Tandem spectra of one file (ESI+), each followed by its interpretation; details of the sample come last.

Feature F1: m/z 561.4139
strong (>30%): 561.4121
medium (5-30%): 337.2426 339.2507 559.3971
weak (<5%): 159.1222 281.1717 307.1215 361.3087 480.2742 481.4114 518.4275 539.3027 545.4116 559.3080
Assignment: Best ion formula, uncertain: C32H58NaO6+. A better scan would help confirm this. Elutes at 5.4 min.

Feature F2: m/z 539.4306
strong (>30%): 223.1695 [C14H23O2+] 391.3596 [C26H47O2+] 503.4053 [C32H55O4+] 504.4136 519.3958 521.4208 [C32H57O5+] 522.4229 536.3999 537.4146
medium (5-30%): 149.1326 [C11H17+] 221.1551 [C14H21O2+] 343.2639 520.4163 537.3630
Assignment: Best ion formula, uncertain: C32H59O6+. A better scan would help confirm this. Elutes at 5.3 min.

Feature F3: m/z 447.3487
strong (>30%): 389.3429 [C26H45O2+] 403.3585 [C27H47O2+] 411.3286 [C28H43O2+] 447.3500 [C28H47O4+ (precursor)]
medium (5-30%): 97.1009 [C7H13+] 133.1013 [C10H13+] 145.0958 191.1385 315.2744 321.2754 [C21H37O2+] 385.3473 [C27H45O+] 413.3344 429.3397 [C28H45O3+] 431.3562
Assignment: Best ion formula, uncertain: C28H47O4+. Elutes at 5.4 min.

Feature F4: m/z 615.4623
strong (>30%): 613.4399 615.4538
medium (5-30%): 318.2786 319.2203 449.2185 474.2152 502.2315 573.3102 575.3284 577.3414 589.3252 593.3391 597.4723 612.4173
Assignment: Best ion formula, uncertain: C36H64NaO6+. A better scan would help confirm this. Elutes at 5.3 min.

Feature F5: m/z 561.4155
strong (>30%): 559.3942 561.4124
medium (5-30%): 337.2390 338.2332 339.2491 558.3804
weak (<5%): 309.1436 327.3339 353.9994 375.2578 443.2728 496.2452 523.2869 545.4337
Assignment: Best ion formula, uncertain: C32H58NaO6+. A better scan would help confirm this. Elutes at 5.3 min.

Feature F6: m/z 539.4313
strong (>30%): 223.1729 391.3556 [C26H47O2+] 503.4113 [C32H55O4+] 521.4205 [C32H57O5+] 537.4139
medium (5-30%): 111.0451 [C6H7O2+] 129.0555 [C6H9O3+] 293.2514 343.2653 467.3950 485.3972 [C32H53O3+] 519.4017 536.3967 537.3453
Assignment: Best ion formula, uncertain: C32H59O6+. Elutes at 5.3 min.

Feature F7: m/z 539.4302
strong (>30%): 223.1692 [C14H23O2+] 503.4101 [C32H55O4+] 504.4172 521.4202 [C32H57O5+] 537.4084
medium (5-30%): 97.0633 [C6H9O+] 221.1547 [C14H21O2+] 253.2075 339.2545 [C20H35O4+] 379.2859 [C23H39O4+] 391.3626 457.4114 501.4057 522.4370
Assignment: Best ion formula, uncertain: C32H59O6+. Elutes at 5.4 min.
Chance of each structure for C32H58O6 [M+H]+: 13,20-dioxodotriacontanedioic acid, O=C(O)CCCCCCCCCCCC(=O)CCCCCCC(=O)CCCCCCCCCCCC(=O)O, p=0.14; 2-octyl-4-oxo-6-(6-oxoheptadecyl)heptanedioic acid, CCCCCCCCCCCC(=O)CCCCCC(CC(=O)CC(CCCCCCCC)C(=O)O)C(=O)O, p=0.04; O=C1CCCC(C(O)CO)(C2CCCCCCCCCCCCCC(=O)O2)CCCCCCCCCCO1, p=0.04; 2,7-didodecyl-4,5-dioxooctanedioic acid, CCCCCCCCCCCCC(CC(=O)C(=O)CC(CCCCCCCCCCCC)C(=O)O)C(=O)O, p=0.04; other, p=0.74

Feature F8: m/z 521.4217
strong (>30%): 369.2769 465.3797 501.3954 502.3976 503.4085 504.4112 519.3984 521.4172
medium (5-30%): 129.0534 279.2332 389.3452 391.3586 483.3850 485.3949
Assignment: Best ion formula, uncertain: C32H57O5+. A better scan would help confirm this. Elutes at 5.4 min.

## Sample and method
Organism: Homo sapiens
Acquired on: maXis
Preparation in this study: Blood plasma untargeted LC-MS/MS on a maXis qTOF, positive mode.
Material: blood plasma
Method: LC-MS/MS positive mode maXis
Time: 300 min after dosing
Treatment: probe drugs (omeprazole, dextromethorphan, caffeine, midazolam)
Clinical group: before antibiotics
Study: INN - Drug Metabolism Blood
Tags: blood, human, mass spectrometry, metabolomics, untargeted, drug metabolism
Repository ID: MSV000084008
